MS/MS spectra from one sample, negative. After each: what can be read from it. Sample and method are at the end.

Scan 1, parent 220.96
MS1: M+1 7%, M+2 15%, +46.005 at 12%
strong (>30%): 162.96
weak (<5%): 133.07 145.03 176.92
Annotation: Best ion formula, uncertain: C8H5Cl2O3-. The selected precursor is its M+2 isotope peak. tR 707 s. Collision energy 35.

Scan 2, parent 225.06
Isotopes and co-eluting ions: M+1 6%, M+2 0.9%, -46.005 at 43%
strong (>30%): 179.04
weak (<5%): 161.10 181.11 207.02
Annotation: Best ion formula, uncertain: C7H13O8-. This scan alone may not settle the call. tR 706 s. Collision energy 35.

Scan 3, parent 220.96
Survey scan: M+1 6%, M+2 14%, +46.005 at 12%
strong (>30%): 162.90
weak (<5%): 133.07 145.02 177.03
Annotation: Likely inorganic or metal-containing ion. Estimated probability 0.80. tR 703 s. Collision energy 35.

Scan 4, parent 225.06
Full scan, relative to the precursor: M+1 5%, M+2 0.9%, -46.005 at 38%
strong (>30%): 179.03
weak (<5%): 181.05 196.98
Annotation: Best ion formula, uncertain: C7H13O8-. This scan alone may not settle the call. tR 704 s. Collision energy 35.

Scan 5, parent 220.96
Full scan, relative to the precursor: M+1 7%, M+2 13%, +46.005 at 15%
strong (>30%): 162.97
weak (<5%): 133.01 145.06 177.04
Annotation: Best ion formula, uncertain: C8H5Cl2O3-. The selected precursor is its M+2 isotope peak. tR 705 s. Collision energy 35.

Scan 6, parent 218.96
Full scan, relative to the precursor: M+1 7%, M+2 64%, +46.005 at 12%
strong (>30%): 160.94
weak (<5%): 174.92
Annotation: The ion is C8H5Cl2O3-. This scan alone may not settle the call. tR 702 s. Collision energy 35.

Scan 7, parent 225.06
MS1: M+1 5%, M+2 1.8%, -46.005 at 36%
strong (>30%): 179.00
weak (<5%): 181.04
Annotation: Best ion formula, uncertain: C7H13O8-. This scan alone may not settle the call. tR 703 s. Collision energy 35.

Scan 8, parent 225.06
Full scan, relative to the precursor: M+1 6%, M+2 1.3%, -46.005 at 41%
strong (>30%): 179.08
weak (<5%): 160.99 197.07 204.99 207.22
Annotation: Best ion formula, uncertain: C7H13O8-. This scan alone may not settle the call. tR 708 s. Collision energy 35.

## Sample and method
Listed for the study as a whole: Jatropha curcas, blank sample
Mass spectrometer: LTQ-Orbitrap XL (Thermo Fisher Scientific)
Run details: tissue: fruit; dev stage: stage 4; isolate: KDRI2022_SE15_JC0004; organism: Jatropha curcas
Data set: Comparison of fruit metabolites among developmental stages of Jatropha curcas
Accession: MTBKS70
